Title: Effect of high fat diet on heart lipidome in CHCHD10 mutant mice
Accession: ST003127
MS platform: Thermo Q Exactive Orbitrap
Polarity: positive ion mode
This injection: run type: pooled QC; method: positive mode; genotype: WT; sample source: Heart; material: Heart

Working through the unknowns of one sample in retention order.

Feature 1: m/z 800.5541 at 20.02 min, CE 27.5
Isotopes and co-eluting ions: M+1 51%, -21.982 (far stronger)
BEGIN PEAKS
67.054   2
81.070   3
86.096   4 C5H12N+
95.085   3
97.065   2
120.966   15
145.998   4
164.008   18 C2H8NNaO4P+
184.073   100
185.077   6
307.299   5 C21H39O+
489.237   6 C25H39NaO6P+
659.536   12 C43H72NaO3+ (C2H8NO4P lost)
757.512   10 C43H75NaO7P+ (C2H5N lost)
END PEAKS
Tentative composition C45H80NNaO7P+. Class: Glycerophospholipids. This scan alone may not settle the call. (p = 0.72)

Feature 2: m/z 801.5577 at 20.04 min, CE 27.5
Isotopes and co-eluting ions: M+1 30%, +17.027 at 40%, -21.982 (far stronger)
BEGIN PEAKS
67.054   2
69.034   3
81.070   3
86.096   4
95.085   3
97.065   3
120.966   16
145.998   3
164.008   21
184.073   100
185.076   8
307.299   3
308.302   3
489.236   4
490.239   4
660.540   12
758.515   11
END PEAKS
Tentative composition C45H80NNaO7P+. Class: Glycerophospholipids. The selected precursor is its M+1 isotope peak. (p = 0.72)

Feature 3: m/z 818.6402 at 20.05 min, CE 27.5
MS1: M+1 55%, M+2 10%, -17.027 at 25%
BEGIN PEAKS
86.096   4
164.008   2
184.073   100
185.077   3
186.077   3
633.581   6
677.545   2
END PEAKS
Tentative composition C47H90NNaO6P+. Another ion of the same compound would help confirm this. (p = 0.86)

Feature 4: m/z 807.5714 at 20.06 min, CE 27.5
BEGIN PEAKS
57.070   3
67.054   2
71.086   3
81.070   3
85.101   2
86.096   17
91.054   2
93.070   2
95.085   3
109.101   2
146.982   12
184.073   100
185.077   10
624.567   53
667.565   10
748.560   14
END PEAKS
Lipid PC 38:6 (C46H80NO8P, [M+H]+); chains and positions are not fixed. The selected precursor is its M+1 isotope peak. (p = 0.92) The spectrum may be mixed.

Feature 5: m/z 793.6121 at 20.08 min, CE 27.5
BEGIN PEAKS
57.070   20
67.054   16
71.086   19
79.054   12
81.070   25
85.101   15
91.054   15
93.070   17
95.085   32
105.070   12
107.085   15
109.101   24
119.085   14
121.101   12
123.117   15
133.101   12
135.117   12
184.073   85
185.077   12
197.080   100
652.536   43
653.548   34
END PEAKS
By mass alone: 135.117 C10H15+, 133.101 C10H13+, 123.117 C9H15+, 121.101 C9H13+, 119.085 C9H11+, 109.101 C8H13+, 107.085 C8H11+, 105.070 C8H9+, 95.085 C7H11+, 93.070 C7H9+, 91.054 C7H7+, 85.101 C6H13+, 81.070 C6H9+, 79.054 C6H7+, 71.086 C5H11+, 67.054 C5H7+, 57.070 C4H9+. Commonly read as 91.054 (benzyl or tropylium), though other structures fit. The spectrum may be mixed.

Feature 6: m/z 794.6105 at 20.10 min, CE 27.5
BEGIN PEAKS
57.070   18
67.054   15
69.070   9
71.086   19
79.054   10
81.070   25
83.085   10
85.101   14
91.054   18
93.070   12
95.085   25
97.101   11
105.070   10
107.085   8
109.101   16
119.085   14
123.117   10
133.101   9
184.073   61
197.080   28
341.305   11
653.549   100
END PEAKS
By mass alone: 133.101 C10H13+, 123.117 C9H15+, 119.085 C9H11+, 109.101 C8H13+, 107.085 C8H11+, 105.070 C8H9+, 97.101 C7H13+, 95.085 C7H11+, 93.070 C7H9+, 91.054 C7H7+, 85.101 C6H13+, 83.085 C6H11+, 81.070 C6H9+, 79.054 C6H7+, 71.086 C5H11+, 69.070 C5H9+, 67.054 C5H7+, 57.070 C4H9+. Commonly read as 91.054 (benzyl or tropylium), though other structures fit. The spectrum may be mixed.

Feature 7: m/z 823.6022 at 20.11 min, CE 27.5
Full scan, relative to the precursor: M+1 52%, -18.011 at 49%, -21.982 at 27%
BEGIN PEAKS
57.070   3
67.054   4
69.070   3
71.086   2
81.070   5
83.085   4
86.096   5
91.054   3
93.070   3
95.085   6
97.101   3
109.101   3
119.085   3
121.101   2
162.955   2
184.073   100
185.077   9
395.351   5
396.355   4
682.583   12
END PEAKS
Tentative composition C47H85NO8P+. Class: Glycerophospholipids. The selected precursor is its M+1 isotope peak. (p = 0.88)

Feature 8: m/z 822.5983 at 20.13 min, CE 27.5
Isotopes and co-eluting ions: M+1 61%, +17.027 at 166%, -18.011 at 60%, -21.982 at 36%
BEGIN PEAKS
57.070   3
67.054   6 C5H7+
69.070   5 C5H9+
71.085   4 C5H11+
81.070   8 C6H9+
83.085   5 C6H11+
86.096   4
91.054   5 C7H7+
93.070   4 C7H9+
95.085   10 C7H11+
97.101   5 C7H13+
109.101   7 C8H13+
117.070   3
119.085   5 C9H11+
121.101   3
131.085   4
133.101   4
184.073   100
203.179   4 C15H23+
341.304   5 C21H41O3+
395.351   14 C25H47O3+
681.580   21 C45H77O4+ (C2H8NO4P lost)
END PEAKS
Tentative composition C47H85NO8P+. (p = 0.86)

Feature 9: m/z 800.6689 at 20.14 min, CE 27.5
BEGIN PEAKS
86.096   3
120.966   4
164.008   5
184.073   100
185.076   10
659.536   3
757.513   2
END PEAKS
Lipid SM 41:2;O2 (C46H91N2O6P, [M+H]+); chains and positions are not fixed. The selected precursor is its M+1 isotope peak. (p = 0.90) The spectrum may be mixed.

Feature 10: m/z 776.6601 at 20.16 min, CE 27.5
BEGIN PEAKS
67.054   5 C5H7+
69.070   2
79.054   4
81.070   5 C6H9+
86.096   3
91.054   3
93.070   4 C7H9+
95.085   4 C7H11+
105.070   2
107.085   3
119.085   3
121.101   3
131.085   2
133.101   2
145.101   2
184.073   100
185.076   5
186.077   3
294.316   4
307.298   3
385.273   21 C25H37O3+
392.291   6
END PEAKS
A weak lead: SM 38:1;O2, C43H87N2O6P, [M+NH4]+. Another ion of the same compound would help confirm this. (p = 0.53) The spectrum may be mixed.

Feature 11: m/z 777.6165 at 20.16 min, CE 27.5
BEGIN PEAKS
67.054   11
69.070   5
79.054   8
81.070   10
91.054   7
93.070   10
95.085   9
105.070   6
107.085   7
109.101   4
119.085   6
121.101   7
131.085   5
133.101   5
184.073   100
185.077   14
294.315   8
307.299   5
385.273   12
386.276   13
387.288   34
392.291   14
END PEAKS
Probably PC 35:0, C43H86NO8P, as [M+H]+. The selected precursor is its M+1 isotope peak. (p = 0.85) The spectrum may be mixed.

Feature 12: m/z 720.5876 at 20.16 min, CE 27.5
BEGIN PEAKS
57.070   20 C4H9+
67.054   4 C5H7+
69.070   4 C5H9+
71.086   20 C5H11+
81.070   12 C6H9+
83.085   12 C6H11+
85.101   16 C6H13+
95.085   19 C7H11+
97.101   9 C7H13+
99.117   3
109.101   14 C8H13+
111.117   5 C8H15+
123.117   10 C9H15+
137.132   4
184.073   45
239.236   9 C16H31O+
267.268   5 C18H35O+
282.279   5 C18H36NO+
313.273   3
341.305   2
579.534   100 C37H71O4+ (C3H12NO3P lost)
580.532   3
END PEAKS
Tentative composition C40H83NO7P+. Class: Glycerophospholipids. (p = 0.74) The spectrum may be mixed.

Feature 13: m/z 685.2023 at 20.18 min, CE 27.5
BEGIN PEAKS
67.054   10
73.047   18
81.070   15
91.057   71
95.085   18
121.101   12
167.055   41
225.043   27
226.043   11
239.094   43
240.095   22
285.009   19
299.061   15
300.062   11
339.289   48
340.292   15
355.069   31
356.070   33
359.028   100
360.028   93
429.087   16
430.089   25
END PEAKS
By mass alone: 121.101 C9H13+, 95.085 C7H11+, 81.070 C6H9+, 67.054 C5H7+. The spectrum may be mixed.

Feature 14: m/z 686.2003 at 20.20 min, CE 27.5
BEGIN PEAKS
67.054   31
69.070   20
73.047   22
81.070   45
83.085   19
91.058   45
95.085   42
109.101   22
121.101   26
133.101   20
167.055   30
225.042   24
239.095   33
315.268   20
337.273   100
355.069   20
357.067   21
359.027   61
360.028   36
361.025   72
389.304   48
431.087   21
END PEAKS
By mass alone: 133.101 C10H13+, 121.101 C9H13+, 109.101 C8H13+, 95.085 C7H11+, 83.085 C6H11+, 81.070 C6H9+, 69.070 C5H9+, 67.054 C5H7+. The spectrum may be mixed.

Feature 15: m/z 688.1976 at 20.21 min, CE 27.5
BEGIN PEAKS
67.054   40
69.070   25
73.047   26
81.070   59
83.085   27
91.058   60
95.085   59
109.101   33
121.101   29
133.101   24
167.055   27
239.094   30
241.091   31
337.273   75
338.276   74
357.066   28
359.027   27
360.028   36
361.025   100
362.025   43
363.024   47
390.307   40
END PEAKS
By mass alone: 133.101 C10H13+, 121.101 C9H13+, 109.101 C8H13+, 95.085 C7H11+, 83.085 C6H11+, 81.070 C6H9+, 69.070 C5H9+, 67.054 C5H7+. The spectrum may be mixed.
